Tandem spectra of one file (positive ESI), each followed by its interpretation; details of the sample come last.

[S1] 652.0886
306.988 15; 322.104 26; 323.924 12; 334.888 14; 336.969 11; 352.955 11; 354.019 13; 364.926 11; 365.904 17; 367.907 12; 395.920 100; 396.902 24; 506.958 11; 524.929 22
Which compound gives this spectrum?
Likely inorganic or metal-containing ion. Observed at 6.8 min.

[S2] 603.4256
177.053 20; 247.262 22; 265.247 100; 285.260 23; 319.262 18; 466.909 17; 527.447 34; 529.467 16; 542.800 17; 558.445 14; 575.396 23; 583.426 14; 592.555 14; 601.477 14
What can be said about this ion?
Best ion formula, uncertain: C36H59O7+. Some main peaks are unassigned, so the spectrum may be mixed. Observed at 17.7 min.

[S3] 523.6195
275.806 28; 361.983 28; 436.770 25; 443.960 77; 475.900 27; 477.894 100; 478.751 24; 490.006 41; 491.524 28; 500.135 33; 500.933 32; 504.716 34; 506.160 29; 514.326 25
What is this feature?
Likely inorganic or metal-containing ion. Observed at 18.5 min.

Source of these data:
Source: Fungi
MS platform: amaZon X
Preparation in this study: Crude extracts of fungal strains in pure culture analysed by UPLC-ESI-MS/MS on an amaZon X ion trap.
Setting: root endosphere isolate
Material: crude extract of pure fungal culture
Method: UPLC-ESI-MS/MS, amaZon X
Dataset: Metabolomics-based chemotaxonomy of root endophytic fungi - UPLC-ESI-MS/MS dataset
